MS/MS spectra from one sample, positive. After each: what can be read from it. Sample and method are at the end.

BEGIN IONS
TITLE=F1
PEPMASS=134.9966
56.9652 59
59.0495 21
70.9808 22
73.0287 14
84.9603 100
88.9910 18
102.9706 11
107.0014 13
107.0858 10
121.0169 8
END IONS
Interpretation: Reads as metal adduct ion. Retention time: 722 s. Energy setting: 35.

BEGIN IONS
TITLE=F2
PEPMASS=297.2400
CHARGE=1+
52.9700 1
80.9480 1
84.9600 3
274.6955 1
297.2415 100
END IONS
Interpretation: The ion is C16H34NaO3+. Another ion of the same compound would help confirm this. Retention time: 722 s. Energy setting: 35.

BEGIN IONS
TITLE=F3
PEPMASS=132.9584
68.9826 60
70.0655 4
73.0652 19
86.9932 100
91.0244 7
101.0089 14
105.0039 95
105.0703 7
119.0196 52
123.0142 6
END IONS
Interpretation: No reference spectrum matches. No formula scored well. The spectrum may be mixed. Retention time: 724 s. Energy setting: 35.

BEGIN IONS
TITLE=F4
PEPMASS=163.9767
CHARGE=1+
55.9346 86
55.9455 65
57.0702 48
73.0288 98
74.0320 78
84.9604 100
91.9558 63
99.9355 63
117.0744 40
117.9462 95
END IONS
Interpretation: Probably not a sample metabolite as such: iron adduct ion, FeC3H8O4+. Retention time: 723 s. Energy setting: 35.

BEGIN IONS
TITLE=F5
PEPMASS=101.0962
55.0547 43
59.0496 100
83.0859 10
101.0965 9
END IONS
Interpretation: Assigned ions: 83.0859 C6H11+, 59.0496 C3H7O+, 55.0547 C4H7+. C6H13O+; most likely C6H12O as [M+H]+. No structure assigned. The spectrum may be mixed. Retention time: 725 s. Energy setting: 35.
Structure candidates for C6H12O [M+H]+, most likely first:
Methyl isobutyl ketone, CC(=O)CC(C)C: 0.37
2-Methylpentanal, CCCC(C)C=O: 0.11
4-Hexen-1-ol, (E)-, CC=CCCCO: 0.11
not listed: 0.41

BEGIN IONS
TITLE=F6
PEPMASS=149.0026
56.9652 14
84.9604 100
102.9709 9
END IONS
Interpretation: Reads as inorganic or metal-containing ion. The spectrum may be mixed. Retention time: 724 s. Energy setting: 35.

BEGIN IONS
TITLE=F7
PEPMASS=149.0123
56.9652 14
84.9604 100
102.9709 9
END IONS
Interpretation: Probably not a sample metabolite as such: calcium adduct ion, CaC3H9O4+. Retention time: 726 s. Energy setting: 35.

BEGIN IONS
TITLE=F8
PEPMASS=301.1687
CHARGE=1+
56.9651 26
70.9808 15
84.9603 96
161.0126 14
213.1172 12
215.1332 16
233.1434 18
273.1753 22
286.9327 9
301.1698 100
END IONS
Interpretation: Probably not a sample metabolite as such: calcium adduct ion, CaC14H29O4+. Retention time: 724 s. Energy setting: 35.

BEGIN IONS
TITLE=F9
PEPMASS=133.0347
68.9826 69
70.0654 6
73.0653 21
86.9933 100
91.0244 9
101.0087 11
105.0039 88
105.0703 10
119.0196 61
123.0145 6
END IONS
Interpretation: Probably not a sample metabolite as such: magnesium adduct ion, MgC3H9O4+. Retention time: 726 s. Energy setting: 35.

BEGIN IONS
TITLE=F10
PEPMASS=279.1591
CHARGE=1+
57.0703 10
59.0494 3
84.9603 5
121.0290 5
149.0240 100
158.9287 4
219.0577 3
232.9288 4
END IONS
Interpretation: Assigned ions: 149.0240 C8H5O3+, 121.0290 C7H5O2+, 57.0703 C4H9+. [M+H]+ of C16H22O4; probably Dibutyl phthalate, CCCCOC(=O)c1ccccc1C(=O)OCCCC or a near isomer. Likely class: Benzene and substituted derivatives. Retention time: 725 s. Energy setting: 35.
Structure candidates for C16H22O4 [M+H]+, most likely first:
Dibutyl phthalate, CCCCOC(=O)c1ccccc1C(=O)OCCCC: 0.81
Diisobutyl phthalate, CC(C)COC(=O)c1ccccc1C(=O)OCC(C)C: 0.06
not listed: 0.13

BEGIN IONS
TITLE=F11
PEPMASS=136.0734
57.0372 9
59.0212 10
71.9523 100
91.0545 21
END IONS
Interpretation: The ion is C6H11NNaO+. Another ion of the same compound would help confirm this. Retention time: 723 s. Energy setting: 35.

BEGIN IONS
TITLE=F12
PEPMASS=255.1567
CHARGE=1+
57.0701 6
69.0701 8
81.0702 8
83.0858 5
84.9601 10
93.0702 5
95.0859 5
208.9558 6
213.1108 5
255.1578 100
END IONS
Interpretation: The ion is C12H24NaO4+. Another ion of the same compound would help confirm this. The spectrum may be mixed. Retention time: 723 s. Energy setting: 35.

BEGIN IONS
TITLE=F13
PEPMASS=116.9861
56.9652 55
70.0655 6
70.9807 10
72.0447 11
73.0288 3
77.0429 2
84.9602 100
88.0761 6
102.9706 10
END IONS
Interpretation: Reads as inorganic or metal-containing ion. Retention time: 725 s. Energy setting: 35.

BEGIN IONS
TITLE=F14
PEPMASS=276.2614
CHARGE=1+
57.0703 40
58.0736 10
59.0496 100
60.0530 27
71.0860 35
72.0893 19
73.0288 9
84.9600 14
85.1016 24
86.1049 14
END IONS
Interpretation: C16H35O3+; most likely C16H34O3 as [M+H]+. No structure assigned. The selected precursor is its M+1 isotope peak. Retention time: 725 s. Energy setting: 35.

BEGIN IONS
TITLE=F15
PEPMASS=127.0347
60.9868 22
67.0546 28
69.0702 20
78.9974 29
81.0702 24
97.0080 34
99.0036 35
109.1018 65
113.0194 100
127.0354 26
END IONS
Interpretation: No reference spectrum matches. No formula scored well. Mass differences fit C2H4 to 99.0036. Fragments with one fitting formula: 67.0546 C5H7+. Retention time: 726 s. Energy setting: 35.

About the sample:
Source: Vibrio cholerae
Instrument: Thermo Fusion Orbitrap
Study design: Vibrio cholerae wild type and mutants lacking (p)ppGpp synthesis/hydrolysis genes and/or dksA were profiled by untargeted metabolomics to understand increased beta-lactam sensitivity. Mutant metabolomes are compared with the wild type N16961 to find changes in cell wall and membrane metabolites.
This injection: material: bacterial cells; strain: N16961 background; method: rp pos; genotype: wild type
Project: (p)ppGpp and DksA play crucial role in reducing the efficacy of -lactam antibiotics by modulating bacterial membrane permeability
